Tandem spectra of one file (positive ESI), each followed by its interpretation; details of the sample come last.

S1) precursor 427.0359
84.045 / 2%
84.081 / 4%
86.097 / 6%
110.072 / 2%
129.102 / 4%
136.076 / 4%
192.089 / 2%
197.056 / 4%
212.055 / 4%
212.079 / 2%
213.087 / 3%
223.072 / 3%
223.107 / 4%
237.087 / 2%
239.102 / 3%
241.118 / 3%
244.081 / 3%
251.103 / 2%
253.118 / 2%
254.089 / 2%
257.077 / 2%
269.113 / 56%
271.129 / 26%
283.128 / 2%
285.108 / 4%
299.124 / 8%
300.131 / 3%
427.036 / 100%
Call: Low-mass fragments fit 136.076 C8H10NO+, 86.097 C5H12N+, 84.081 C5H10N+. Retention 2.1 min.

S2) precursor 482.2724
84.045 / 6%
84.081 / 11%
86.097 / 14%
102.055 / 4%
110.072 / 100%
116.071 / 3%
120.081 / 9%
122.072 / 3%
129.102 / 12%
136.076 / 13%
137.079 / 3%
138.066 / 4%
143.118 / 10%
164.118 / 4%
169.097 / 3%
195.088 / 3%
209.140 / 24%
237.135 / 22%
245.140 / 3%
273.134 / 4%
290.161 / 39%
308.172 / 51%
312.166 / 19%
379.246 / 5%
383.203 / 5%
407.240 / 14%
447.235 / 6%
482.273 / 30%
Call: Low-mass fragments fit 143.118 C7H15N2O+, 136.076 C8H10NO+, 110.072 C5H8N3+, 86.097 C5H12N+, 84.081 C5H10N+, 84.045 C4H6NO+. Often a marker: 110.072 (histidine immonium); isomers are possible. Retention 2.4 min.

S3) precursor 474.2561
84.045 / 21% (C4H6NO+)
84.081 / 40% (C5H10N+)
86.097 / 100% (C5H12N+)
102.055 / 22% (C4H8NO2+)
115.087 / 22% (C5H11N2O+)
129.102 / 47%
133.061 / 27% (C4H9N2O3+)
143.082 / 27% (C6H11N2O2+)
143.118 / 18% (C7H15N2O+)
147.076 / 21% (C5H11N2O3+)
157.134 / 24% (C8H17N2O+)
161.092 / 12% (C6H13N2O3+)
171.113 / 12% (C8H15N2O2+)
173.092 / 13% (C7H13N2O3+)
185.129 / 19% (C9H17N2O2+)
187.144 / 12% (C9H19N2O2+)
197.129 / 23% (C10H17N2O2+)
200.139 / 15% (C9H18N3O2+)
201.087 / 23% (C8H13N2O4+)
203.103 / 15% (C8H15N2O4+)
215.106 / 11% (C12H13N3O+•)
215.139 / 60% (C10H19N2O3+)
232.129 / 20% (C9H18N3O4+)
243.134 / 33% (C11H19N2O4+)
246.145 / 12% (C10H20N3O4+)
286.139 / 12% (C12H20N3O5+)
296.165 / 12%
314.176 / 13%
Call: Best ion formula, uncertain: C20H36N5O8+. Confidence 0.51. Retention 2.4 min.

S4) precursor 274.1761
84.081 / 3%
86.097 / 10% (C5H12N+)
115.087 / 16% (C5H11N2O+)
118.086 / 11% (C5H12NO2+)
129.102 / 100%
132.102 / 8% (C6H14NO2+)
143.082 / 9% (C6H11N2O2+)
157.097 / 20% (C7H13N2O2+)
203.139 / 4%
Call: Tentatively Gly-Val-Val, CC(C)C(NC(=O)C(NC(=O)CN)C(C)C)C(=O)O or a related isomer (C12H23N3O4, [M+H]+). Confidence 0.60. Retention 2.1 min.
Candidates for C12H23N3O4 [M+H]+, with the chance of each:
Gly-Val-Val, CC(C)C(NC(=O)C(NC(=O)CN)C(C)C)C(=O)O 60%
something else 40%

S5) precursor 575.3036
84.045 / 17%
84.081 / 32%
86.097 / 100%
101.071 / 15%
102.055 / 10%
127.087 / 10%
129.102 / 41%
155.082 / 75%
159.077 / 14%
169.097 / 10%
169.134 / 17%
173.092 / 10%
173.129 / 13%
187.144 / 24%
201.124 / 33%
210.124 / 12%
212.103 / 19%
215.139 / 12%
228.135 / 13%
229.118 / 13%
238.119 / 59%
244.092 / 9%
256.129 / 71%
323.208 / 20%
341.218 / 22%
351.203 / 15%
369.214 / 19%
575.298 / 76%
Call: Low-mass fragments fit 173.129 C8H17N2O2+, 173.092 C7H13N2O3+, 169.134 C9H17N2O+, 169.097 C8H13N2O2+, 159.077 C6H11N2O3+, 155.082 C7H11N2O2+, 127.087 C6H11N2O+, 102.055 C4H8NO2+, 101.071 C4H9N2O+, 86.097 C5H12N+, 84.081 C5H10N+, 84.045 C4H6NO+. Often a marker: 86.097 (leucine or isoleucine immonium), 84.081 (lysine or pipecolate immonium), 84.045 (glutamate or glutamine fragment); isomers are possible. Candidate ion formulas, none certain: C24H43N6O10+ (score 0.11, explains 100%). Retention 2.4 min.

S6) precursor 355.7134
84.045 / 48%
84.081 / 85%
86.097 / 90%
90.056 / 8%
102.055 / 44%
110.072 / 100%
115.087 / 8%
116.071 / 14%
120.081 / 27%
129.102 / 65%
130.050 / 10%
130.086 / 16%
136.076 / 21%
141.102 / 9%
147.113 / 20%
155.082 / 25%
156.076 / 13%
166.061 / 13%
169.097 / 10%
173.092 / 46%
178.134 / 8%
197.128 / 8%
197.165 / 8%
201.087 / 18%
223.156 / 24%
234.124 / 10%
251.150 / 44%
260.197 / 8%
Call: Low-mass fragments fit 155.082 C7H11N2O2+, 147.113 C6H15N2O2+, 141.102 C7H13N2O+, 136.076 C8H10NO+, 130.086 C6H12NO2+, 130.050 C5H8NO3+, 116.071 C5H10NO2+, 115.087 C5H11N2O+, 110.072 C5H8N3+, 102.055 C4H8NO2+, 90.056 C3H8NO2+, 86.097 C5H12N+, 84.081 C5H10N+, 84.045 C4H6NO+. Often a marker: 136.076 (tyrosine immonium), 110.072 (histidine immonium), 86.097 (leucine or isoleucine immonium); isomers are possible. Retention 2.4 min.

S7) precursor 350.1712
84.045 / 7% (C4H6NO+)
84.081 / 14% (C5H10N+)
86.097 / 18% (C5H12N+)
101.071 / 5% (C4H9N2O+)
102.055 / 3%
104.053 / 5%
110.072 / 7% (C5H8N3+)
116.071 / 7% (C5H10NO2+)
120.081 / 3%
128.107 / 3%
129.102 / 13%
136.076 / 13% (C8H10NO+)
138.055 / 3%
141.102 / 100% (C7H13N2O+)
143.118 / 2%
150.058 / 3%
165.055 / 5% (C9H9O3+)
169.097 / 77% (C8H13N2O2+)
172.116 / 4%
173.129 / 30% (C8H17N2O2+)
182.081 / 16% (C9H12NO3+)
187.108 / 3%
201.123 / 8% (C9H17N2O3+)
207.113 / 3%
217.137 / 8%
253.118 / 15% (C12H17N2O4+)
279.134 / 25% (C14H19N2O4+)
350.170 / 21% (C17H24N3O5+ (precursor))
Call: Tentatively Pro-Ala-Tyr, CC(NC(=O)C1CCCN1)C(=O)NC(Cc1ccc(O)cc1)C(=O)O or a related isomer (C17H23N3O5, [M+H]+). Confidence 0.52. Retention 2.1 min.
Candidates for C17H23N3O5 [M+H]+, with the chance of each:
Pro-Ala-Tyr, CC(NC(=O)C1CCCN1)C(=O)NC(Cc1ccc(O)cc1)C(=O)O 26%
something else 74%

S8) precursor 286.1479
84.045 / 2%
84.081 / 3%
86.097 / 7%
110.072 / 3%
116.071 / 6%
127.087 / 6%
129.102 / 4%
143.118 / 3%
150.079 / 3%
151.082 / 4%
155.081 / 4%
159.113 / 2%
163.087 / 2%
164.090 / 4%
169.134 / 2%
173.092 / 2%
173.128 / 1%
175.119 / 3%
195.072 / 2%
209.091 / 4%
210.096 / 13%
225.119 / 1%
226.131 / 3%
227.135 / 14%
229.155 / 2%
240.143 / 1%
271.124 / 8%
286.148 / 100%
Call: Low-mass fragments fit 173.092 C7H13N2O3+, 159.113 C7H15N2O2+, 127.087 C6H11N2O+, 116.071 C5H10NO2+, 86.097 C5H12N+, 84.081 C5H10N+, 84.045 C4H6NO+. Often a marker: 86.097 (leucine or isoleucine immonium), 84.081 (lysine or pipecolate immonium); isomers are possible. Candidate ion formulas, none certain: C14H24NO3S+ (score 0.11, explains 44%). Retention 2.2 min.

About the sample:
Source given for the study: Lingulodinium
Acquired on: Q Exactive
Method: positive mode
Material: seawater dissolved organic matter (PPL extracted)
Setting: coastal pier, red tide bloom
Title: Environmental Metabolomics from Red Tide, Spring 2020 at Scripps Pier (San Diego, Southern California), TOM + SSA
